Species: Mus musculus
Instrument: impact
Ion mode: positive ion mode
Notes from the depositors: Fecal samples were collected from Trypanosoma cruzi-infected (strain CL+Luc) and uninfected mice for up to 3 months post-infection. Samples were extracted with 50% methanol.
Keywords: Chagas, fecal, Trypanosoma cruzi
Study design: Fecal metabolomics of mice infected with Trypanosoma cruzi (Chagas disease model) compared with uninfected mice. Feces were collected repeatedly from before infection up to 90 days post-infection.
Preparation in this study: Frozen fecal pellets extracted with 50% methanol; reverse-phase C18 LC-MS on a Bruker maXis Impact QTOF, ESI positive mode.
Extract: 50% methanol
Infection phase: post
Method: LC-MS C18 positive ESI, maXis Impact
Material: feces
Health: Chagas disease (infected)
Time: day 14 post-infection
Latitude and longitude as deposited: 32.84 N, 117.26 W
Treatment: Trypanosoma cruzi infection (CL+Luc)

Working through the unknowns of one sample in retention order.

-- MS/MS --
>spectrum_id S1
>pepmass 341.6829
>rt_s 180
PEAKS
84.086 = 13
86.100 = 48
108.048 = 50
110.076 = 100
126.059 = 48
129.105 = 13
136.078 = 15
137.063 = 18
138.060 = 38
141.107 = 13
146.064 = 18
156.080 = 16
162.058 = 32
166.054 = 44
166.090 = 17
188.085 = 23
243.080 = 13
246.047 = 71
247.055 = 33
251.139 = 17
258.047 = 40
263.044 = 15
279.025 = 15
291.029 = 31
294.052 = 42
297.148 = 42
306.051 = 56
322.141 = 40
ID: No confident match or formula.

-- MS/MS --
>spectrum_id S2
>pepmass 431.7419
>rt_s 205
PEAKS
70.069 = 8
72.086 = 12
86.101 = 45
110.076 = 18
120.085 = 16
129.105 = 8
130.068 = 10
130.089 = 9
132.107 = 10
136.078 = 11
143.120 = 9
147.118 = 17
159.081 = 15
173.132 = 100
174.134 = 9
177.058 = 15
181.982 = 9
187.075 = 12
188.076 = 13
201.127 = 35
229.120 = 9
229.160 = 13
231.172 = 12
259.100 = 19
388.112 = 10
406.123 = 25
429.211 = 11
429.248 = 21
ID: Unknown.

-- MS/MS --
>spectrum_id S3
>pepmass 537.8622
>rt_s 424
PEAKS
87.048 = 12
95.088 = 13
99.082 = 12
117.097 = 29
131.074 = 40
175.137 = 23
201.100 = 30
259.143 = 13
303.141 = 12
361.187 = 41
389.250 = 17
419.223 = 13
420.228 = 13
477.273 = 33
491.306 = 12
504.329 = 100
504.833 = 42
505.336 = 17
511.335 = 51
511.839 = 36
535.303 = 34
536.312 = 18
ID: No annotation.

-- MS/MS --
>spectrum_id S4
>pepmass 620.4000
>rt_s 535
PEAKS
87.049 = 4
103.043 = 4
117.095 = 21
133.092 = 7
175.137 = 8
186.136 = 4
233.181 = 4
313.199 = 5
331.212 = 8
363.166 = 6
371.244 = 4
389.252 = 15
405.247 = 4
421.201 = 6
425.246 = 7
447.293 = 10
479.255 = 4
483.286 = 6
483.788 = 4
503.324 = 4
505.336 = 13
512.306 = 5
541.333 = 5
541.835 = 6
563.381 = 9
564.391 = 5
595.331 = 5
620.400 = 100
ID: Unassigned.

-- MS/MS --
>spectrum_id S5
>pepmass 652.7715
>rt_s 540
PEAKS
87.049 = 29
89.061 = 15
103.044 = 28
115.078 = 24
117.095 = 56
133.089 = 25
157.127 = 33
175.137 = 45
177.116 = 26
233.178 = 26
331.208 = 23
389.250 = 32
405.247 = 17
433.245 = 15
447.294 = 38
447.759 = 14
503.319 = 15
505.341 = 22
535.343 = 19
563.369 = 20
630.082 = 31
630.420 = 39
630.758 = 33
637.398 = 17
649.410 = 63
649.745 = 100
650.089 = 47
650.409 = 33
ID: No annotation.
